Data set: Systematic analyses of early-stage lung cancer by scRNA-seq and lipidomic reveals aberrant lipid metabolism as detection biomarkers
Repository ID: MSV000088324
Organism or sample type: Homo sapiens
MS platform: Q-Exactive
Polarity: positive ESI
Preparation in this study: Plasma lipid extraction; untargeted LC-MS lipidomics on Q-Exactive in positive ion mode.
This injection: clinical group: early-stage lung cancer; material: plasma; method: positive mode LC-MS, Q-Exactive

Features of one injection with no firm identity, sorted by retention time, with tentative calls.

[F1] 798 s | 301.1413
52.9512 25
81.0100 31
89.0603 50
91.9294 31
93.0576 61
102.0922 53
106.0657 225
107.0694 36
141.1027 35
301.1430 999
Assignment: Low-mass fragments fit 106.0657 C7H8N+, 89.0603 C4H9O2+.

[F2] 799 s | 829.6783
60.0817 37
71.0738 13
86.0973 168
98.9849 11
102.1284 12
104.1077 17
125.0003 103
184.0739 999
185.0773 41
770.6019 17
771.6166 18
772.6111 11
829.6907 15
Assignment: Ion formula probably C47H94N2O7P+.

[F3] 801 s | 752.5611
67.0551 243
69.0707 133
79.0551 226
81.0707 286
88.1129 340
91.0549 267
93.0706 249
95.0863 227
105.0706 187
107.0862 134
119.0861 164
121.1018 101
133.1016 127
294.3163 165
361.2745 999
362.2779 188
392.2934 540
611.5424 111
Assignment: Mass differences fit C2H8NO4P to 611.5424. Fragments: 392.2934 C20H43NO4P+, 361.2745 C23H37O3+, 88.1129 C5H14N+. Tentatively the lipid PE O-38:5 (C43H78NO7P, [M+H]+).

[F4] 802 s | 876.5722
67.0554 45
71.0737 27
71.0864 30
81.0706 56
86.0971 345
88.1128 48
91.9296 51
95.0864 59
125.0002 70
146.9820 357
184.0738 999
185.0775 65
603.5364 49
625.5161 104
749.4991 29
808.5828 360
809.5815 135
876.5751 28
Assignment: Low-mass fragments fit 95.0864 C7H11+, 86.0971 C5H12N+, 81.0706 C6H9+.

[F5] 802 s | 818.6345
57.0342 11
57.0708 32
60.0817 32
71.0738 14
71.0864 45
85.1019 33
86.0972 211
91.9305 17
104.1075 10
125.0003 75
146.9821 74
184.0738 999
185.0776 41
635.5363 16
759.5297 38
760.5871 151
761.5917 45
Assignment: Ion formula probably C47H90NNaO6P+. This ion alone may not settle the call.

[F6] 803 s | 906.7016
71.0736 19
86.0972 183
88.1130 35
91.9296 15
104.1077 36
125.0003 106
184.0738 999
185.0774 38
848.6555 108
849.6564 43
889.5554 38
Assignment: Ion formula probably C53H97NO8P+. A better scan would help confirm this.

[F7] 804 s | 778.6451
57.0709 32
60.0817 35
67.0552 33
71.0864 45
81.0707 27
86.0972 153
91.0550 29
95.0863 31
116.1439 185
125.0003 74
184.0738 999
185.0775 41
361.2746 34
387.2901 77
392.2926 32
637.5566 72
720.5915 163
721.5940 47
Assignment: Low-mass fragments fit 116.1439 C7H18N+, 86.0972 C5H12N+.

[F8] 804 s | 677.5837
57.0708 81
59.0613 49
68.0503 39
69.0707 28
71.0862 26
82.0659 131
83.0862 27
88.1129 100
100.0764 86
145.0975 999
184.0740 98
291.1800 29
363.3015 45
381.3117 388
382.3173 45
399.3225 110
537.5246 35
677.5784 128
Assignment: Ion formula probably C41H77N2O5+. This ion alone may not settle the call.

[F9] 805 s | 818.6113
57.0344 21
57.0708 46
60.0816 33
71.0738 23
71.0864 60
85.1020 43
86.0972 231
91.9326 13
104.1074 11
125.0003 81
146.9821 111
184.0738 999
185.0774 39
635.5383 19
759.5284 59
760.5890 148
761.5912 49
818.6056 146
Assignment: C48H85NO7P+; most likely C48H84NO7P as [M+H]+. No structure assigned. Likely class: Glycerophospholipids.

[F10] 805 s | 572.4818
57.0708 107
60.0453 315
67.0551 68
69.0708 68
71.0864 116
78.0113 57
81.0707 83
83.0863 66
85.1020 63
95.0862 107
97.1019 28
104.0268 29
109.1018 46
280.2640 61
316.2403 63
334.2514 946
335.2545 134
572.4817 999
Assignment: Low-mass fragments fit 95.0862 C7H11+, 81.0707 C6H9+, 71.0864 C5H11+, 60.0453 C2H6NO+, 57.0708 C4H9+. Formula candidates: C33H67NO4P+ (94% of fragment height).

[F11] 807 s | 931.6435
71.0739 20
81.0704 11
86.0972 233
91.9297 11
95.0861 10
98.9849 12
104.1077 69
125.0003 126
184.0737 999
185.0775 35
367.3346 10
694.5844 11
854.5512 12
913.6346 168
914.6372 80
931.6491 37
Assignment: Mass differences fit H2O to 913.6346. Low-mass fragments fit 104.1077 C5H14NO+, 86.0972 C5H12N+.

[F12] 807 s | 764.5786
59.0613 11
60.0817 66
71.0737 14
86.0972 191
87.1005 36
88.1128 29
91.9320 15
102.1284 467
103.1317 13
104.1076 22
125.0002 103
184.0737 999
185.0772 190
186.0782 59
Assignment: Low-mass fragments fit 102.1284 C6H16N+, 86.0972 C5H12N+, 60.0817 C3H10N+.

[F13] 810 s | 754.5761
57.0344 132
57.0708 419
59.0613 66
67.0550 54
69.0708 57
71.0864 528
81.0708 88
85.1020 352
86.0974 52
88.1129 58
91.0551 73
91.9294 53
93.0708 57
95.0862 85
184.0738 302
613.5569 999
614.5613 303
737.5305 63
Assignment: Mass differences fit C2H8NO4P to 613.5569. Main product ions: 613.5569 C41H73O3+, 71.0864 C5H11+, 57.0708 C4H9+. Ion formula probably C43H81NO7P+. Likely class: Glycerophospholipids.

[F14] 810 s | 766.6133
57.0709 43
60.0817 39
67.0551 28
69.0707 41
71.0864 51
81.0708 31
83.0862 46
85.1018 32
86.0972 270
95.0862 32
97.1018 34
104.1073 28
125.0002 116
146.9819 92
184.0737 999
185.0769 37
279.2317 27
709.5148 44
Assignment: Low-mass fragments fit 86.0972 C5H12N+, 71.0864 C5H11+.

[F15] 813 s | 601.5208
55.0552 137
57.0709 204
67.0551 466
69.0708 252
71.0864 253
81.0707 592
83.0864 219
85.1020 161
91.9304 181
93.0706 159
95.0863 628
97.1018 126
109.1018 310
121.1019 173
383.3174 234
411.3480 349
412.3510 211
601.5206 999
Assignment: Ion formula probably C39H69O4+. The call may need more than this one scan.
